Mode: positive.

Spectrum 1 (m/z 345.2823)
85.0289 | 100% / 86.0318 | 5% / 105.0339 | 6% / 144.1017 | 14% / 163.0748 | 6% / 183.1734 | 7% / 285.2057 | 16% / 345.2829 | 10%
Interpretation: Tentative composition C19H38NO4+. What was isolated is the M+1 isotope of that ion. Retention time: 5.7 min.

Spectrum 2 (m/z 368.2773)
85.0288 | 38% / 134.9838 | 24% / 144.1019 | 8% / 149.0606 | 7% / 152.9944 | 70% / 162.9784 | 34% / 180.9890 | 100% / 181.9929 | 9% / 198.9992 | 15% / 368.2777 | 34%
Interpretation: Tentative composition C21H38NO4+. Much of the strong signal is not assigned to this ion. Retention time: 5.8 min.

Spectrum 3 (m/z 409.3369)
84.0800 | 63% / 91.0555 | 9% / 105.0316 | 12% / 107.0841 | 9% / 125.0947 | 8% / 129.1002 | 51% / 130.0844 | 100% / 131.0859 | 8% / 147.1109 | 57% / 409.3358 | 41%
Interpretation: Small ions: 84.0800 C5H10N+. Possible markers: 84.0800 (lysine or pipecolate immonium). Retention time: 6.2 min.

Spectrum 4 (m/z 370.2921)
85.0285 | 100% <C4H5O2+> / 95.0850 | 7% <C7H11+> / 121.1012 | 5% <C9H13+> / 135.1147 | 7% / 144.1001 | 16% / 149.0592 | 11% <C9H9O2+> / 179.0685 | 5% / 191.1741 | 6% / 311.2209 | 10% <C18H31O4+ (loss of C3H9N)> / 370.2928 | 53% <C21H40NO4+ precursor>
Interpretation: A weak lead: CAR 14:1, C21H40NO4, [M]+. This scan alone may not settle the call. Retention time: 6.0 min.

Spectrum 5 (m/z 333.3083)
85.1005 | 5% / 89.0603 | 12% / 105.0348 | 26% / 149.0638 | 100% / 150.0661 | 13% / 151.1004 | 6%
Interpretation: Small ions: 89.0603 C4H9O2+, 85.1005 C6H13+. Retention time: 7.6 min.

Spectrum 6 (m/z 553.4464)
85.1053 | 15% / 89.0624 | 63% / 113.1351 | 7% / 133.0894 | 100% / 134.0943 | 11% / 177.1160 | 48% / 221.1442 | 11% / 327.2126 | 7% <C13H31N2O7+> / 371.2371 | 8% <C15H35N2O8+> / 551.3710 | 32%
Interpretation: Tentative composition C28H61N2O8+. Another ion of the same compound would help confirm this. Retention time: 7.4 min.

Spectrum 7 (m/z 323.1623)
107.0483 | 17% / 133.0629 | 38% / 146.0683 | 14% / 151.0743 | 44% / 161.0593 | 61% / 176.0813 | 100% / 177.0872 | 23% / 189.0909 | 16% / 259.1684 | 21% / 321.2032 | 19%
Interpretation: Tentative composition C21H23O3+. This scan alone may not settle the call. Much of the strong signal is not assigned to this ion. Retention time: 5.9 min.

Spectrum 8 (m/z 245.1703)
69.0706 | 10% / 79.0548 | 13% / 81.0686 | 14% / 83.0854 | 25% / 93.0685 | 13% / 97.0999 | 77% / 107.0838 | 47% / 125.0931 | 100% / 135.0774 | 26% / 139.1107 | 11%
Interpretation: Small ions: 83.0854 C6H11+, 69.0706 C5H9+. Retention time: 6.3 min.

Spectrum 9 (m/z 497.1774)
129.0517 | 5% <C4H10NaO3+> / 163.0754 | 2% / 233.0775 | 16% <C11H14NaO4+> / 234.0807 | 3% / 277.0666 | 18% <C12H14NaO6+> / 278.0704 | 2% / 375.1398 | 5% <C18H24NaO7+> / 381.0934 | 17% <C19H18NaO7+> / 382.0985 | 3% / 497.1776 | 100% <C25H30NaO9+ precursor>
Interpretation: Likely formula C25H30O9 ([M+Na]+, ion C25H30NaO9+). Likely class: Benzene and substituted derivatives. Retention time: 5.7 min.

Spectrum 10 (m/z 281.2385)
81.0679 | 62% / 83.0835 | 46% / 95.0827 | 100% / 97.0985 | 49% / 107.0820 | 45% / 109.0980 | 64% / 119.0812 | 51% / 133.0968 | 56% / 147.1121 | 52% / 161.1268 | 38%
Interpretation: Unassigned. Retention time: 6.8 min.

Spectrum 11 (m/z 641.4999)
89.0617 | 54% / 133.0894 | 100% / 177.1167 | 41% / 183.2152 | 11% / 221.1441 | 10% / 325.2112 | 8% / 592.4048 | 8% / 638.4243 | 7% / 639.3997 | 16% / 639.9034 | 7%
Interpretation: Small ions: 89.0617 C4H9O2+. Possible markers: 89.0617 (polyethylene glycol unit). Retention time: 7.6 min.

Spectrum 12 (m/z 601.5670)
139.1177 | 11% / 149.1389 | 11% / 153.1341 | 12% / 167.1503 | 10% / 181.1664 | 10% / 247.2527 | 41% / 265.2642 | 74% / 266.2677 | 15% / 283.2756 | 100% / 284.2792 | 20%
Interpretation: Small ions: 149.1389 C5H17N4O+. Retention time: 7.2 min.

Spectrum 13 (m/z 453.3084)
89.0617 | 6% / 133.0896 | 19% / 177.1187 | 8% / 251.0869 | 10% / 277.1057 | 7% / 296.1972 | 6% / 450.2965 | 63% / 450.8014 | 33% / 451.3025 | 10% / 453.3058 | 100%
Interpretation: Tentative composition C22H45O9+. This spectrum alone may not be enough to confirm it. Retention time: 7.4 min.

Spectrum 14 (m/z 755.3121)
253.1590 | 16% / 313.1805 | 10% / 475.1710 | 18% <C17H31O15+> / 515.2270 | 7% / 575.2461 | 9% <C28H40NaO11+> / 635.2714 | 23% / 636.2720 | 6% / 695.2916 | 43% <C32H48NaO15+ (loss of C2H4O2)> / 696.2924 | 17% / 755.3119 | 100% <C34H52NaO17+ precursor>
Interpretation: Tentative composition C34H52NaO17+. Retention time: 5.6 min.

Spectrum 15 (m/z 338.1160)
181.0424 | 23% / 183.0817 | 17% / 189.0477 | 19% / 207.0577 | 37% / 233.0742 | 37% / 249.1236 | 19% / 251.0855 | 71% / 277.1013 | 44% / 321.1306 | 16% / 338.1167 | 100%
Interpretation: Tentative formulas, best first: C15H20N3O4S+ (score 0.35, explains 87%). Retention time: 7.6 min.

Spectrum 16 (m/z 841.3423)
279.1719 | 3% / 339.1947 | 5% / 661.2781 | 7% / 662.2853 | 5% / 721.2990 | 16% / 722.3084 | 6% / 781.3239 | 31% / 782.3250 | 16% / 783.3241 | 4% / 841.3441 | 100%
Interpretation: Losses from the precursor: C2H4O2 to 781.3239, C6H12O6 to 661.2781. Retention time: 5.8 min.

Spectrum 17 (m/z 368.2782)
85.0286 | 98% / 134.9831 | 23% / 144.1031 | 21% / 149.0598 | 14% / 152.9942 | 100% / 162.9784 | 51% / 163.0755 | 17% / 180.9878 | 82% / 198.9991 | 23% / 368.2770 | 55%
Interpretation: Tentative composition C21H38NO4+. Much of the strong signal is not assigned to this ion. Retention time: 5.8 min.

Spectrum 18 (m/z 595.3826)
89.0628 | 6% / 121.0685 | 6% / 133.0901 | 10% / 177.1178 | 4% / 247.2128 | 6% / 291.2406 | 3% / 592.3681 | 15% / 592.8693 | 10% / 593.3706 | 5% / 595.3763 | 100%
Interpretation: Tentative composition C31H56NaO9+. This scan alone may not settle the call. Retention time: 7.0 min.

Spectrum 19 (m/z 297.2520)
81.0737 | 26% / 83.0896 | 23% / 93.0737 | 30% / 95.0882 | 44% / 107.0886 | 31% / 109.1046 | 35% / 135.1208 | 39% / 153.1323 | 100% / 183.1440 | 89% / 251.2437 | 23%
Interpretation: No confident match or formula. Retention time: 7.1 min.

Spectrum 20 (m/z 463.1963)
119.0852 | 2% / 147.1174 | 2% <C11H15+> / 149.0600 | 4% <C9H9O2+> / 149.0993 | 3% / 163.0766 | 3% <C10H11O2+> / 243.0851 | 11% / 341.1591 | 7% / 347.1152 | 9% <C16H20NaO7+> / 461.2577 | 7% / 463.1978 | 100% <C22H32NaO9+ precursor>
Interpretation: Likely formula C22H32O9 ([M+Na]+, ion C22H32NaO9+). This scan alone may not settle the call. Retention time: 5.4 min.

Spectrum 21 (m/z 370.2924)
85.0282 | 100% <C4H5O2+> / 86.0311 | 5% / 95.0846 | 7% <C7H11+> / 109.1000 | 6% <C8H13+> / 121.1010 | 4% <C9H13+> / 135.1143 | 6% / 144.1008 | 18% <C7H14NO2+> / 209.1882 | 7% / 311.2177 | 17% / 370.2924 | 71% <C21H40NO4+ precursor>
Interpretation: A weak lead: CAR 14:1, C21H40NO4, [M]+. Retention time: 6.0 min.

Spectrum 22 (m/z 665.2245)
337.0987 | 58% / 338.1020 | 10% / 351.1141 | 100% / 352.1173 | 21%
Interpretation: Tentative formulas, best first: C35H37O13+ (score 0.22, explains 94%); C28H41O18+ (score 0.10, explains 94%). Retention time: 6.3 min.

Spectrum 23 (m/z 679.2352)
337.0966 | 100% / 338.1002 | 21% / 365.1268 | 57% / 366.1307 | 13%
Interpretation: Tentative formulas, best first: C43H35O8+ (score 0.12, explains 100%). Retention time: 6.6 min.

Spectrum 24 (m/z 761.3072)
299.1401 | 100% <C17H19N2O3+> / 300.1426 | 19% / 475.1722 | 58% / 476.1764 | 14% / 477.1785 | 3%
Interpretation: [M+H]+ of C39H44N4O12; a weak lead is Bilirubin glucuronide, C=CC1=C(C)C(=Cc2[nH]c(Cc3[nH]c(C=C4NC(=O)C(C)=C4C=C)c(C)c3CCC(=O)O)c(CCC(=O)OC3OC(C(=O)O)C(O)C(O)C3O)c2C)NC1=O or something close to it. Likely class: Tetrapyrroles and derivatives. Retention time: 5.5 min.
Possible structures for C39H44N4O12 [M+H]+ (probability): Bilirubin glucuronide, C=CC1=C(C)C(=Cc2[nH]c(Cc3[nH]c(C=C4NC(=O)C(C)=C4C=C)c(C)c3CCC(=O)O)c(CCC(=O)OC3OC(C(=O)O)C(O)C(O)C3O)c2C)NC1=O: 0.23 | mono(glucosyluronic acid)bilirubin, C=CC1=C(C)C(=Cc2[nH]c(Cc3[nH]c(C=C4NC(=O)C(C)=C4C=C)c(C)c3CCC(=O)OC3OC(C(=O)O)C(O)C(O)C3O)c(CCC(=O)O)c2C)NC1=O: 0.21 | C=CC1=C(C)C(=Cc2[nH]c(Cc3[nH]c(C=C4NC(=O)C(C)=C4C=C)c(C)c3CCC(=O)O)c(CCC(=O)OC3C(O)C(O)OC(C(=O)O)C3O)c2C)NC1=O: 0.03 | C=CC1=C(C)C(=Cc2[nH]c(Cc3[nH]c(C=C4NC(=O)C(C)=C4C=C)c(C)c3CCC(=O)O)c(CCC(=O)OC3C(O)OC(C(=O)O)C(O)C3O)c2C)NC1=O: 0.03 | other: 0.50

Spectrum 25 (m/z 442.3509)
83.0858 | 6% <C6H11+> / 85.0287 | 42% <C4H5O2+> / 95.0862 | 7% <C7H11+> / 97.1005 | 8% <C7H13+> / 133.1026 | 6% <C10H13+> / 149.0589 | 6% <C9H9O2+> / 149.0938 | 7% / 283.1883 | 6% <C16H27O4+> / 439.2660 | 6% / 442.3504 | 100% <C25H48NO5+ precursor>
Interpretation: Tentative composition C25H48NO5+. This scan alone may not settle the call. Retention time: 5.8 min.

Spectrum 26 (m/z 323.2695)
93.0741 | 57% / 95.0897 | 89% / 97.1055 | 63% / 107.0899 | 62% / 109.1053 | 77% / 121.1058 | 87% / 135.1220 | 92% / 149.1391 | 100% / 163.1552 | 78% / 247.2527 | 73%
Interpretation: No annotation. Retention time: 7.2 min.

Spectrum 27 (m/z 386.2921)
81.0711 | 13% <C6H9+> / 83.0866 | 10% <C6H11+> / 85.0292 | 7% <C4H5O2+> / 95.0862 | 58% <C7H11+> / 109.1018 | 53% <C8H13+> / 123.1174 | 16% <C9H15+> / 144.1027 | 17% <C7H14NO2+> / 165.1646 | 29% <C12H21+> / 183.1750 | 33% <C12H23O+> / 386.2921 | 100% <C21H40NO5+ precursor>
Interpretation: Likely formula C21H39NO5 ([M+H]+, ion C21H40NO5+). Retention time: 5.4 min.

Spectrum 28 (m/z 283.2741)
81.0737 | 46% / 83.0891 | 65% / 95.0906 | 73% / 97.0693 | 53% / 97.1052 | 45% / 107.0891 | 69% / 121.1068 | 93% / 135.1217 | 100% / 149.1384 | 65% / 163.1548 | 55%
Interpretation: No confident match or formula. Retention time: 7.1 min.

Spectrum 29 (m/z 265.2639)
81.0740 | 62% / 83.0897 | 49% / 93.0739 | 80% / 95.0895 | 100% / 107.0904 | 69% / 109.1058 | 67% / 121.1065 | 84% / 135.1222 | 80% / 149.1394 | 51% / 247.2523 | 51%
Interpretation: Tentative composition C17H33N2+. Much of the strong signal is not assigned to this ion. Retention time: 7.2 min.

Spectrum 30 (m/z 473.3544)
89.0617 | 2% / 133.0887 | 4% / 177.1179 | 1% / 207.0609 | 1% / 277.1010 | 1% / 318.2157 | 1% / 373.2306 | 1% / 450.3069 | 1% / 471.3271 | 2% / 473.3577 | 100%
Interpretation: Small ions: 89.0617 C4H9O2+. Possible markers: 89.0617 (polyethylene glycol unit). Retention time: 7.4 min.

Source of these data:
Sample origin: Homo sapiens
Mass spectrometer: maXis
Preparation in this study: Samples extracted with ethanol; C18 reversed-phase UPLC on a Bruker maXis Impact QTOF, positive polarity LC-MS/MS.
This injection: clinical group: healthy late preterm infant; method: C18 RP-UPLC maXis Impact positive mode; material: feces
